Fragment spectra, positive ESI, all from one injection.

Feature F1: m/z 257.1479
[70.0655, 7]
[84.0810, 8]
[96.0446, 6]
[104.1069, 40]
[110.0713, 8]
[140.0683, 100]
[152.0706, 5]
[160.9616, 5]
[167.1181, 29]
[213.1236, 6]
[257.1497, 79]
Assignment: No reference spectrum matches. No formula scored well. Low-mass fragments fit 167.1181 C9H15N2O+, 110.0713 C5H8N3+, 104.1069 C5H14NO+, 96.0446 C5H6NO+, 84.0810 C5H10N+, 70.0655 C4H8N+. Often a marker: 104.1069 (choline); isomers are possible. It comes off at 16 s.

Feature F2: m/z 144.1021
[69.0703, 11] C5H9+ (C2H5NO2 lost)
[70.0655, 22] C4H8N+ (C3H6O2 lost)
[72.0448, 28] C3H6NO+ (C4H8O lost)
[73.0527, 21]
[84.0811, 28] C5H10N+ (C2H4O2 lost)
[84.9599, 82]
[86.0966, 46] C5H12N+ (C2H2O2 lost)
[87.0684, 6]
[88.0394, 9] C3H6NO2+ (C4H8 lost)
[98.0603, 31] C5H8NO+ (C2H6O lost)
[98.0966, 49] C6H12N+ (CH2O2 lost)
[102.9706, 11]
[103.0543, 11]
[113.0292, 7]
[121.9663, 28]
[122.0192, 48]
[126.0915, 42] C7H12NO+ (H2O lost)
[144.1021, 100] C7H14NO2+ precursor
Assignment: Ion formula C7H14NO2+; adduct and structure open. It comes off at 35 s.

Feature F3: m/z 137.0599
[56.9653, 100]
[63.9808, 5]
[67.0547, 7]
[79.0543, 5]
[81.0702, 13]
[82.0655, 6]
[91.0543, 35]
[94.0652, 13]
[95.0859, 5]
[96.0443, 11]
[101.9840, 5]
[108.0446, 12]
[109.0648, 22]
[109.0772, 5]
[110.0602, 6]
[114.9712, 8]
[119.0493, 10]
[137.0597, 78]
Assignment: Ion formula C8H9O2+; adduct and structure open. This scan alone may not settle the call. It comes off at 39 s.

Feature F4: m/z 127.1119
[56.9652, 5]
[57.0340, 100] C3H5O+ (C5H10 lost)
[57.9353, 8]
[66.9140, 5]
[67.0545, 7] C5H7+ (C3H8O lost)
[75.0914, 5]
[81.0339, 5]
[81.0702, 5] C6H9+ (C2H6O lost)
[81.9670, 4]
[82.0653, 9]
[109.1012, 66] C8H13+ (H2O lost)
[118.9678, 7]
[127.1118, 46] C8H15O+ precursor
Assignment: Ion formula C8H15O+; adduct and structure open. This scan alone may not settle the call. It comes off at 155 s.
Structure candidates for C8H14O [M+H]+, most likely first: 0.43 octenal, CCCCCC=CC=O; 0.05 Oct-1-en-3-one, C=CC(=O)CCCCC; 0.04 5-methylhept-2-enal, CCC(C)CC=CC=O; 0.03 4-ethylhex-2-enal, CCC(C=CC=O)CC; 0.45 something else

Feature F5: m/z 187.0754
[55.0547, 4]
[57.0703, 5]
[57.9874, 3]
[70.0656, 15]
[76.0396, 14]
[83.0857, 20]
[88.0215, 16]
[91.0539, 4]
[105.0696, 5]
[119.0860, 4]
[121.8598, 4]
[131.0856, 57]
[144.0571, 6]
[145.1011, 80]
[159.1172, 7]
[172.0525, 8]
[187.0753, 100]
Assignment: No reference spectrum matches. No formula scored well. Low-mass fragments fit 131.0856 C10H11+, 119.0860 C9H11+, 105.0696 C8H9+, 91.0539 C7H7+, 70.0656 C4H8N+, 57.0703 C4H9+, 55.0547 C4H7+. Often a marker: 70.0656 (proline immonium); isomers are possible. It comes off at 177 s.

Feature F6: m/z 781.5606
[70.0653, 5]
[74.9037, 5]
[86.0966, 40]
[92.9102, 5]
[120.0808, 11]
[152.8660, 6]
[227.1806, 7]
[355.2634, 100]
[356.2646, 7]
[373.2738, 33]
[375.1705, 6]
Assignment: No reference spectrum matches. No formula scored well. Low-mass fragments fit 120.0808 C8H10N+, 86.0966 C5H12N+. Often a marker: 86.0966 (leucine or isoleucine immonium); isomers are possible. It comes off at 258 s.

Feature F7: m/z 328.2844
[58.9587, 5]
[105.0702, 5] C8H9+
[114.1280, 100] C7H16N+
[128.1434, 7] C8H18N+
[149.1324, 6] C11H17+
[215.1794, 30] C16H23+
[216.1832, 26]
[268.1223, 9]
[298.1314, 7]
[310.2609, 9]
Assignment: Best ion formula, uncertain: C19H38NO3+. It comes off at 305 s.

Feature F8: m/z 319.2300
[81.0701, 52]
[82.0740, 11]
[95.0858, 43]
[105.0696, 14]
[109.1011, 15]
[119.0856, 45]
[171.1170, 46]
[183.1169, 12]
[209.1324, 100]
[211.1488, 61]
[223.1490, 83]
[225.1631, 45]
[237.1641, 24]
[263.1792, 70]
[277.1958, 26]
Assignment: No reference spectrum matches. No formula scored well. Low-mass fragments fit 119.0856 C9H11+, 109.1011 C8H13+, 105.0696 C8H9+, 95.0858 C7H11+, 81.0701 C6H9+. It comes off at 323 s.

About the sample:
Sample origin: Mus musculus
Acquired on: Q Exactive
Time: day 62
Latitude and longitude as deposited: 40.10 N, 107.25 W
Setting: chronic disruption of rhythms
Method: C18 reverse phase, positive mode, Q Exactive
Material: feces
Strain: C57BL/6N
Social defeat: SD
Treatment: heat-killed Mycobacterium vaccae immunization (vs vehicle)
Dataset: ONR Primary - Stool
Accession: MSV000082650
